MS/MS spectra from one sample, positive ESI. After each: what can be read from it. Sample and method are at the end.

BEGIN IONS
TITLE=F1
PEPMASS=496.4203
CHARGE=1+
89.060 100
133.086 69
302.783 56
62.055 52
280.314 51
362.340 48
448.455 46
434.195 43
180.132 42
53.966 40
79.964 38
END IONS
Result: Ion formula probably C26H58NO7+. Some main peaks are unassigned, so the spectrum may be mixed. Retention time: 428 s. Collision energy 30.

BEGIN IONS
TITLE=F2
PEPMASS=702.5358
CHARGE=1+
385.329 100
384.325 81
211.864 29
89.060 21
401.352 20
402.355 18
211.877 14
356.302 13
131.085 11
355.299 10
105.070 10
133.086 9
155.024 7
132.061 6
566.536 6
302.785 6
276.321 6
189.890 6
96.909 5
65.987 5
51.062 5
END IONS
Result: Formula: undetermined. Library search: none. The spectrum may be mixed. Retention time: 429 s. Collision energy 30.

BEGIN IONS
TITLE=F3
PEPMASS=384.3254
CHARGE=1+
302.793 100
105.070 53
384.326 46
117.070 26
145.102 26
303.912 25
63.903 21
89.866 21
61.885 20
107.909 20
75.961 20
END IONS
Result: Formula: undetermined. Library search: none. Retention time: 429 s. Collision energy 30.

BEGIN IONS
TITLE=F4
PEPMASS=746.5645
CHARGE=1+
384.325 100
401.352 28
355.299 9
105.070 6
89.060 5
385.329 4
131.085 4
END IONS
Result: Formula: undetermined. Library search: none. The spectrum may be mixed. Retention time: 430 s. Collision energy 30.

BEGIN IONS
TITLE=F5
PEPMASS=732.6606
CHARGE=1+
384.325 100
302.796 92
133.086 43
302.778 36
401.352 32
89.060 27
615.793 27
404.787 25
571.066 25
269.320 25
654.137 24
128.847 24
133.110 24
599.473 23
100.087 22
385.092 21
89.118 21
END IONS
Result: Formula: undetermined. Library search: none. Retention time: 430 s. Collision energy 30.

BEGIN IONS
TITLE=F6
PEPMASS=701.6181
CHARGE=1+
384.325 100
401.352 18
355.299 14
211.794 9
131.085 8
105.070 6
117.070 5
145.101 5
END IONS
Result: Ion formula probably C44H81N2O4+. Class: Fatty Acyls. Retention time: 430 s. Collision energy 30.
Peak formulas, by exact mass: 145.101: C11H13+; 131.085: C10H11+; 117.070: C9H9+; 105.070: C8H9+
Structure candidates for C44H80N2O4 [M+H]+, most likely first: CCCCCCC(O)CCCCCCCCCCC(=O)NCc1cccc(CNC(=O)CCCCCCCCCCC(O)CCCCCC)c1 (0.32); something else (0.68)

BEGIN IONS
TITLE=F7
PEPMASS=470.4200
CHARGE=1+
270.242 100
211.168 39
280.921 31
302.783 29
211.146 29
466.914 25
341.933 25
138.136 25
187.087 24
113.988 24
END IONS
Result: Ion formula probably C28H56NO4+. Some main peaks are unassigned, so the spectrum may be mixed. Retention time: 431 s. Collision energy 30.

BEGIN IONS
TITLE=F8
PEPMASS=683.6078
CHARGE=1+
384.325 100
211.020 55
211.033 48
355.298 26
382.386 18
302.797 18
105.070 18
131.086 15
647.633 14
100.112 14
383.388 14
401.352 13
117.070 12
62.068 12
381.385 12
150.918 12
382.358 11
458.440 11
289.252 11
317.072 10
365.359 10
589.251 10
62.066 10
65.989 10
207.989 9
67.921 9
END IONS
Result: Precursor loses HCl to 647.633. Formula: undetermined. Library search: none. Retention time: 431 s. Collision energy 30.

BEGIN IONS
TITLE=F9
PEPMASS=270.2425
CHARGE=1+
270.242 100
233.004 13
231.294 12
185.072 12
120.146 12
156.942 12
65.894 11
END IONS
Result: Ion formula probably C16H32NO2+. Retention time: 432 s. Collision energy 30.

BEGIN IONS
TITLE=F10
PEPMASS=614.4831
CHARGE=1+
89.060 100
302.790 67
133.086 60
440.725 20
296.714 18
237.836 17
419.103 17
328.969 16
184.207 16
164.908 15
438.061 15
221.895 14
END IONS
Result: Ion C31H68NO10+, likely [M+NH4]+ of C31H64O10; structure open. Some main peaks are unassigned, so the spectrum may be mixed. Retention time: 433 s. Collision energy 30.

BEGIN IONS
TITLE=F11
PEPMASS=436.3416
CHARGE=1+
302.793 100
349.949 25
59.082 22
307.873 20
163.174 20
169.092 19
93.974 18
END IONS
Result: Ion formula C26H46NO4+; adduct and structure open. Another ion of the same compound would help confirm this. Some main peaks are unassigned, so the spectrum may be mixed. Retention time: 435 s. Collision energy 30.

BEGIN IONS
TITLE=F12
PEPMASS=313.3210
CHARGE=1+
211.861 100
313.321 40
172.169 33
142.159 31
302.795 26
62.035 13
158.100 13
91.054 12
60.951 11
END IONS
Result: Ion formula probably C19H41N2O+. The call may need more than this one scan. Some main peaks are unassigned, so the spectrum may be mixed. Retention time: 435 s. Collision energy 30.

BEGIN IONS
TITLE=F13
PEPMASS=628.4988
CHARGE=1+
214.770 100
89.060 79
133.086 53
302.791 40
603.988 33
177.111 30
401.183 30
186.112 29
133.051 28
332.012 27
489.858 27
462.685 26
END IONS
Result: Ion formula probably C32H70NO10+. The call may need more than this one scan. Some main peaks are unassigned, so the spectrum may be mixed. Retention time: 437 s. Collision energy 30.

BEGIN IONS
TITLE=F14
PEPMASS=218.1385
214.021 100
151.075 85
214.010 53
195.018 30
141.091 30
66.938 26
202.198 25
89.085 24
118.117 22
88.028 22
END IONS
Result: Ion formula C10H20NO4+; adduct and structure open. This scan alone may not settle the call. The spectrum may be mixed. Retention time: 437 s. Collision energy 30.

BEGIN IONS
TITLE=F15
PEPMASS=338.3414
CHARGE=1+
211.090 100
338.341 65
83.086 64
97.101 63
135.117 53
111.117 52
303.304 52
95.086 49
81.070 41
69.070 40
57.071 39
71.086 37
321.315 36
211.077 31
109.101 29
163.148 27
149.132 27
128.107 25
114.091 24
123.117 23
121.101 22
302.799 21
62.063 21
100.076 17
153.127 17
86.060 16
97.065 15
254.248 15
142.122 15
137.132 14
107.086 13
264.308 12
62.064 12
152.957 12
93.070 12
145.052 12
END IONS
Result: Tentatively the lipid FA 22:1 amide (C22H43NO, [M+H]+). Retention time: 437 s. Collision energy 30.
Peak formulas, by exact mass: 338.341: precursor; 254.248: C16H32NO+ (loss of C6H12); 163.148: C12H19+; 153.127: C10H17O+; 149.132: C11H17+; 142.122: C8H16NO+; 137.132: C10H17+; 135.117: C10H15+; 128.107: C7H14NO+; 123.117: C9H15+; 121.101: C9H13+; 114.091: C6H12NO+; 111.117: C8H15+; 109.101: C8H13+; 107.086: C8H11+; 100.076: C5H10NO+; 97.101: C7H13+; 97.065: C6H9O+; 95.086: C7H11+; 93.070: C7H9+; 86.060: C4H8NO+; 83.086: C6H11+; 81.070: C6H9+; 71.086: C5H11+; 69.070: C5H9+; 57.071: C4H9+

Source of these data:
MS platform: Thermo Q Exactive HF-X Orbitrap
Run type: pooled QC
Method: data-dependent MS2, positive mode
This injection: material: Hep3B Cells; chromatography: Reversed phase; Thermo Accucore C30 (150 x 2.1mm,2.6um)
Dataset: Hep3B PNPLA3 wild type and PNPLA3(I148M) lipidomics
